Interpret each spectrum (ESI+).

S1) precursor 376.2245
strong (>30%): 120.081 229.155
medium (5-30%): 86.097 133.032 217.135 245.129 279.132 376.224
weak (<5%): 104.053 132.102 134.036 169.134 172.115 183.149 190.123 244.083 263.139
Tentative composition C20H30N3O4+. Elutes at 2.3 min.
Possible structures for C20H29N3O4 [M+H]+ (probability): Phe-Pro-Ile, CCC(C)C(NC(=O)C1CCCN1C(=O)C(N)Cc1ccccc1)C(=O)O: 18% | something else: 82%
Annotated peaks: 376.224 C20H30N3O4+ (precursor) | 245.129 C14H17N2O2+ | 229.155 C11H21N2O3+ | 217.135 C13H17N2O+ | 183.149 C10H19N2O+ | 120.081 C8H10N+ | 86.097 C5H12N+

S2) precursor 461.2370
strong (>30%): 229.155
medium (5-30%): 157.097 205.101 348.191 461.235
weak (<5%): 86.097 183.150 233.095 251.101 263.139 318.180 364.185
Likely formula C21H34N4O6 ([M+Na]+, ion C21H34N4NaO6+). Elutes at 2.3 min.
Annotated peaks: 461.235 C21H34N4NaO6+ (precursor) | 364.185 C16H27N3NaO5+ | 229.155 C11H21N2O3+ | 205.101 C16H13+ | 157.097 C7H13N2O2+ | 86.097 C5H12N+

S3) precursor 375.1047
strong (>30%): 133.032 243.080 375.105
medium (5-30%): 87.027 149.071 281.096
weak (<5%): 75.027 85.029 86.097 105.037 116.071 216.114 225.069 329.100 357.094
Ranked ion formulas (unconfirmed): C15H23N2O5S2+, score 0.77. The first would be C15H22N2O5S2 as [M+H]+. If C15H23N2O5S2+: main product ions: 281.096 C13H17N2O3S+, 243.080 C10H15N2O3S+, 225.069 C10H13N2O2S+, 149.071 C8H9N2O+, 133.032 C5H9O2S+, 116.071 C5H10NO2+, 105.037 C4H9OS+, 87.027 C4H7S+. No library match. Elutes at 2.3 min.

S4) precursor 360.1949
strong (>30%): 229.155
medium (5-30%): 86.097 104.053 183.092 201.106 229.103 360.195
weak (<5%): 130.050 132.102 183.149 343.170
Tentatively Met-Pro-Ile, CCC(C)C(NC(=O)C1CCCN1C(=O)C(N)CCSC)C(=O)O or a related isomer (C16H29N3O4S, [M+H]+). Elutes at 2.3 min.
Possible structures for C16H29N3O4S [M+H]+ (probability): Met-Pro-Ile, CCC(C)C(NC(=O)C1CCCN1C(=O)C(N)CCSC)C(=O)O: 22% | Met-Pro-Leu, CSCCC(N)C(=O)N1CCCC1C(=O)NC(CC(C)C)C(=O)O: 17% | something else: 61%
Annotated peaks: 360.195 C16H30N3O4S+ (precursor) | 229.155 C11H21N2O3+ | 201.106 C9H17N2OS+ | 183.092 C12H11N2+ | 104.053 C4H10NS+ | 86.097 C5H12N+

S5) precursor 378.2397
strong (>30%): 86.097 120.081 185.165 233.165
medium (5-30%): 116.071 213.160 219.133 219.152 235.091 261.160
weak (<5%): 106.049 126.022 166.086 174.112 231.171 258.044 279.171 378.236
Tentatively Ile-Val-Phe, CCC(C)C(N)C(=O)NC(C(=O)NC(Cc1ccccc1)C(=O)O)C(C)C or a related isomer (C20H31N3O4, [M+H]+). Elutes at 2.3 min.
Possible structures for C20H31N3O4 [M+H]+ (probability): Ile-Val-Phe, CCC(C)C(N)C(=O)NC(C(=O)NC(Cc1ccccc1)C(=O)O)C(C)C: 12% | Leu-Val-Phe, CC(C)CC(N)C(=O)NC(C(=O)NC(Cc1ccccc1)C(=O)O)C(C)C: 10% | Val-Leu-Phe, CC(C)CC(NC(=O)C(N)C(C)C)C(=O)NC(Cc1ccccc1)C(=O)O: 7% | Val-Ile-Phe, CCC(C)C(NC(=O)C(N)C(C)C)C(=O)NC(Cc1ccccc1)C(=O)O: 6% | something else: 65%
Annotated peaks: 378.236 C20H32N3O4+ (precursor) | 261.160 C15H21N2O2+ | 233.165 C14H21N2O+ | 213.160 C11H21N2O2+ | 185.165 C10H21N2O+ | 120.081 C8H10N+ | 116.071 C5H10NO2+ | 86.097 C5H12N+

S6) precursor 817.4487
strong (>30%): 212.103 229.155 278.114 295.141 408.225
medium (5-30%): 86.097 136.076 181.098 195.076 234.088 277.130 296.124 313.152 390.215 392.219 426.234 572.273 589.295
Tentative composition C39H61N8O11+. Elutes at 2.4 min.
Annotated peaks: 589.295 C23H41N8O10+ | 572.273 C28H38N5O8+ | 296.124 C13H18N3O5+ | 278.114 C13H16N3O4+ | 234.088 C11H12N3O3+ | 229.155 C11H21N2O3+ | 212.103 C9H14N3O3+ | 195.076 C9H11N2O3+ | 181.098 C9H13N2O2+ | 136.076 C8H10NO+ | 86.097 C5H12N+

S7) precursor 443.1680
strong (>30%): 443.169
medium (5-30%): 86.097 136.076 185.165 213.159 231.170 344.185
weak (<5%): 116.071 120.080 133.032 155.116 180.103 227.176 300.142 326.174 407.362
Low-mass fragments fit 136.076 C8H10NO+, 120.080 C8H10N+, 116.071 C5H10NO2+, 86.097 C5H12N+. Commonly read as 136.076 (tyrosine immonium), 86.097 (leucine or isoleucine immonium), though other structures fit. Ranked ion formulas (unconfirmed): C20H31N2O5S2+, score 0.14. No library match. Elutes at 2.4 min.

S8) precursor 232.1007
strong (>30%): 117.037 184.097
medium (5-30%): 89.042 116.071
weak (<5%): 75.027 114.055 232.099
[M+H]+ of C10H17NO3S, probably 1-(4-methylsulfanylbutanoyl)pyrrolidine-2-carboxylic acid, CSCCCC(=O)N1CCCC1C(=O)O. Likely class: Carboxylic acids and derivatives. Elutes at 2.4 min.
Possible structures for C10H17NO3S [M+H]+ (probability): 1-(4-methylsulfanylbutanoyl)pyrrolidine-2-carboxylic acid, CSCCCC(=O)N1CCCC1C(=O)O: 79% | something else: 21%
Annotated peaks: 232.099 C10H18NO3S+ (precursor) | 184.097 C9H14NO3+ | 117.037 C5H9OS+ from *C(=O)CCCSC | 116.071 C5H10NO2+ from *N1CCCC1C(=O)O | 89.042 C4H9S+ from *CCCSC

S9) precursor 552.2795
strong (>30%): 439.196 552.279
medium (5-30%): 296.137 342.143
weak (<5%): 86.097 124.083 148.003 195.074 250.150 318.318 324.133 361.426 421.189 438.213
Tentatively CC(C)CC(NC(=O)C1CCCN1C(=O)C(Cc1ccccc1)NC(=O)C1CCCN1C(=O)CN)C(=O)O or a related isomer (C27H39N5O6, [M+Na]+). Elutes at 2.4 min.
Possible structures for C27H39N5O6 [M+Na]+ (probability): CCC(C)C(NC(=O)C1CCCN1C(=O)C(Cc1ccccc1)NC(=O)C1CCCN1C(=O)CN)C(=O)O: 30% | CC(C)CC(NC(=O)C1CCCN1C(=O)C(Cc1ccccc1)NC(=O)C1CCCN1C(=O)CN)C(=O)O: 19% | something else: 51%
Annotated peaks: 552.279 C27H39N5NaO6+ (precursor) | 439.196 C21H28N4NaO5+ | 342.143 C16H21N3NaO4+ | 195.074 C7H12N2NaO3+ | 86.097 C5H12N+

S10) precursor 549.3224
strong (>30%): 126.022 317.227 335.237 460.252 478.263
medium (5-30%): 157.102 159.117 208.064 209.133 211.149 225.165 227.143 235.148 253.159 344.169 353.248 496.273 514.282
Likely formula C26H45NO8S ([M+NH4]+, ion C26H49N2O8S+). A better scan would help confirm this. Elutes at 2.5 min.
Annotated peaks: 514.282 C26H44NO7S+ | 496.273 C26H42NO6S+ | 478.263 C26H40NO5S+ | 460.252 C26H38NO4S+ | 317.227 C16H33N2O2S+ | 227.143 C16H19O+ | 211.149 C16H19+ | 208.064 C7H14NO4S+ | 159.117 C12H15+ | 157.102 C12H13+ | 126.022 C2H8NO3S+

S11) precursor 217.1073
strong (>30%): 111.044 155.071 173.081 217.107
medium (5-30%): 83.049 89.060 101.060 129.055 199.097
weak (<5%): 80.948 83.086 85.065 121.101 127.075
[M+H]+ of C10H16O5; best candidate, uncertain: Lactone G (AA-DEG), O=C1CCCCC(=O)OCCOCCO1. Elutes at 2.5 min.
Possible structures for C10H16O5 [M+H]+ (probability): Lactone G (AA-DEG), O=C1CCCCC(=O)OCCOCCO1: 62% | something else: 38%
Annotated peaks: 217.107 C10H17O5+ (precursor) | 199.097 C10H15O4+ | 173.081 C8H13O4+ | 155.071 C8H11O3+ | 129.055 C6H9O3+ | 127.075 C7H11O2+ | 111.044 C6H7O2+ | 101.060 C5H9O2+ | 89.060 C4H9O2+ | 83.049 C5H7O+

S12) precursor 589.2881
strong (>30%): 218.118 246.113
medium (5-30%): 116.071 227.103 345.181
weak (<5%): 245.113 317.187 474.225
Tentative composition C29H41N4O9+. Elutes at 2.5 min.
Annotated peaks: 474.225 C24H32N3O7+ | 345.181 C19H25N2O4+ | 246.113 C14H16NO3+ | 227.103 C10H15N2O4+ | 218.118 C13H16NO2+ | 116.071 C5H10NO2+

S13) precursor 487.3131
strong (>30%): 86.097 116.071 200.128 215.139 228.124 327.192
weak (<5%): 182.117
Low-mass fragments fit 116.071 C5H10NO2+, 86.097 C5H12N+. Commonly read as 86.097 (leucine or isoleucine immonium), though other structures fit. Ranked ion formulas (unconfirmed): C23H43N4O7+, score 0.09. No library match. Elutes at 2.5 min.

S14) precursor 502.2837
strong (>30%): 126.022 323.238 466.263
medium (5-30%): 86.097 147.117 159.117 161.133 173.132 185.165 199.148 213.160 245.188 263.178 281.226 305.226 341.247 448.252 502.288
Likely formula C25H43NO7S ([M+H]+, ion C25H44NO7S+). Likely class: Steroids and steroid derivatives. Elutes at 2.5 min.
Possible structures for C25H43NO7S [M+H]+ (probability): CC(CC(=O)NCCS(=O)(=O)O)C1CCC2C3C(O)C(O)C4CC(O)CCC4(C)C3CCC12C (in silico): 12% | something else: 88%
Annotated peaks: 502.288 C25H44NO7S+ (precursor) | 466.263 C25H40NO5S+ | 448.252 C25H38NO4S+ | 341.247 C23H33O2+ | 323.238 C23H31O+ | 305.226 C23H29+ | 263.178 C20H23+ | 199.148 C15H19+ | 173.132 C13H17+ | 161.133 C12H17+ | 159.117 C12H15+ | 147.117 C11H15+ | 126.022 C2H8NO3S+ | 86.097 C5H12N+

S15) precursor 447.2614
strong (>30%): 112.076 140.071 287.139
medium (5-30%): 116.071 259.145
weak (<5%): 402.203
Low-mass fragments fit 140.071 C7H10NO2+, 116.071 C5H10NO2+, 112.076 C6H10NO+. Ranked ion formulas (unconfirmed): C23H35N4O5+, score 0.25. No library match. Elutes at 2.6 min.

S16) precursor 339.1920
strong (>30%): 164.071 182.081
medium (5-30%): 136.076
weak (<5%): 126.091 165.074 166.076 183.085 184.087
Tentative composition C17H27N2O5+. This ion alone may not settle the call. Elutes at 2.6 min.
Annotated peaks: 182.081 C9H12NO3+ | 164.071 C9H10NO2+ | 136.076 C8H10NO+

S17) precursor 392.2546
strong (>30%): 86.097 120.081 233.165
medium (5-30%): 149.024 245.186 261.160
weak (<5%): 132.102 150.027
Tentatively Phe-Leu-Ile, CCC(C)C(NC(=O)C(CC(C)C)NC(=O)C(N)Cc1ccccc1)C(=O)O or a related isomer (C21H33N3O4, [M+H]+). Elutes at 2.6 min.
Annotated peaks: 261.160 C15H21N2O2+ | 245.186 C12H25N2O3+ | 233.165 C14H21N2O+ | 149.024 C8H5O3+ | 120.081 C8H10N+ | 86.097 C5H12N+

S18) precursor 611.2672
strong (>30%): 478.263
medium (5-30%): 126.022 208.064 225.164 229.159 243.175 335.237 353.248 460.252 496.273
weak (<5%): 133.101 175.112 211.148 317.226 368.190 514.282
Likely formula C26H43NO10S2 ([M+NH4]+, ion C26H47N2O10S2+). Elutes at 2.6 min.

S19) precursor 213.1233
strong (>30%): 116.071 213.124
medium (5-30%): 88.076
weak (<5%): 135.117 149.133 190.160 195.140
Tentative composition C10H17N2O3+. Elutes at 2.6 min.
Annotated peaks: 213.124 C10H17N2O3+ (precursor) | 116.071 C5H10NO2+ | 88.076 C4H10NO+

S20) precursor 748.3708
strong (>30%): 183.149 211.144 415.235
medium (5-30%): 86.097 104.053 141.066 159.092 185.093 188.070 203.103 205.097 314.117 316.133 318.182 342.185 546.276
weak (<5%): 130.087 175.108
Tentatively CSCCC(NC(=O)C(NC(=O)C(N)C(C)O)C(C)O)C(=O)N1CCCC1C(=O)NC(CC(C)C)C(=O)NC(Cc1c[nH]c2ccccc12)C(=O)O or a related isomer (C35H53N7O9S, [M+H]+). Elutes at 2.6 min.
Possible structures for C35H53N7O9S [M+H]+ (probability): CSCCC(NC(=O)C(NC(=O)C(N)C(C)O)C(C)O)C(=O)N1CCCC1C(=O)NC(CC(C)C)C(=O)NC(Cc1c[nH]c2ccccc12)C(=O)O: 33% | something else: 67%
Annotated peaks: 318.182 C17H24N3O3+ | 211.144 C11H19N2O2+ | 205.097 C11H13N2O2+ | 203.103 C8H15N2O4+ | 188.070 C11H10NO2+ | 185.093 C8H13N2O3+ | 183.149 C10H19N2O+ | 159.092 C10H11N2+ | 141.066 C6H9N2O2+ | 104.053 C4H10NS+ | 86.097 C5H12N+

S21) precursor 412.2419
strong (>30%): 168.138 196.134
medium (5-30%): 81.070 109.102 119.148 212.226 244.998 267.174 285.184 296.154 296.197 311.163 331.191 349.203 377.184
Low-mass fragments fit 168.138 C10H18NO+, 109.102 C8H13+, 81.070 C6H9+. Formula: undetermined. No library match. Elutes at 2.7 min.

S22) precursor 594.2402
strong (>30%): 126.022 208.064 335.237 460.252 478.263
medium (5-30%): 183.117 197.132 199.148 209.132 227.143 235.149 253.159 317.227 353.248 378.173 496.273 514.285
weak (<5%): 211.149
Likely formula C26H43NO10S2 ([M+H]+, ion C26H44NO10S2+). Elutes at 2.7 min.
Possible structures for C26H43NO10S2 [M+H]+ (probability): CC(CCC(=O)NCCS(=O)(=O)O)C1CCC2C3C(OS(=O)(=O)O)CC4CC(=O)CCC4(C)C3CC(O)C12C (in silico): 10% | CC(CCC(=O)NCCS(=O)(=O)O)C1CCC2C3C(=O)CC4CC(OS(=O)(=O)O)CCC4(C)C3CC(O)C12C (in silico): 4% | CC(CCC(=O)NCCS(=O)(=O)O)C1CCC2C3C(O)CC4CC(=O)CCC4(C)C3CC(OS(=O)(=O)O)C12C (in silico): 3% | something else: 83%
Annotated peaks: 514.285 C26H44NO7S+ | 496.273 C26H42NO6S+ | 378.173 C20H28NO4S+ | 353.248 C24H33O2+ | 335.237 C24H31O+ | 317.227 C24H29+ | 253.159 C18H21O+ | 235.149 C18H19+ | 227.143 C16H19O+ | 211.149 C16H19+ | 209.132 C16H17+ | 208.064 C7H14NO4S+ | 199.148 C15H19+ | 197.132 C15H17+ | 183.117 C14H15+ | 126.022 C2H8NO3S+

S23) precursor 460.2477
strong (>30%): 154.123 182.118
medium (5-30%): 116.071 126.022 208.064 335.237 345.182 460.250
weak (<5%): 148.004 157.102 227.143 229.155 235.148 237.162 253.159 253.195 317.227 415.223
Low-mass fragments fit 154.123 C9H16NO+, 116.071 C5H10NO2+. Formula: undetermined. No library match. Elutes at 2.7 min.

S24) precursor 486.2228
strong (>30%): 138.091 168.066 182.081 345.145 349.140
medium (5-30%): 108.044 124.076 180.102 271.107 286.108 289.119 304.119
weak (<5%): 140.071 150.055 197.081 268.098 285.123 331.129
Low-mass fragments fit 168.066 C8H10NO3+, 138.091 C8H12NO+, 124.076 C7H10NO+, 108.044 C6H6NO+. Formula: undetermined. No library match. Elutes at 2.7 min.

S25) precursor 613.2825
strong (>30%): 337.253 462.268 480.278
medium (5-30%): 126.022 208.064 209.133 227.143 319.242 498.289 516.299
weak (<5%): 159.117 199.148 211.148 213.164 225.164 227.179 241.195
Ion formula C26H49N2O10S2+; adduct and structure open. Likely class: Steroids and steroid derivatives. Elutes at 2.7 min.
Annotated peaks: 516.299 C26H46NO7S+ | 227.143 C16H19O+ | 213.164 C16H21+ | 208.064 C7H14NO4S+ | 199.148 C15H19+ | 126.022 C2H8NO3S+

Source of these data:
Species: Mus musculus
Mass spectrometer: Q Exactive
Material: feces
Dataset: IHCair BSH mouse fecal QE
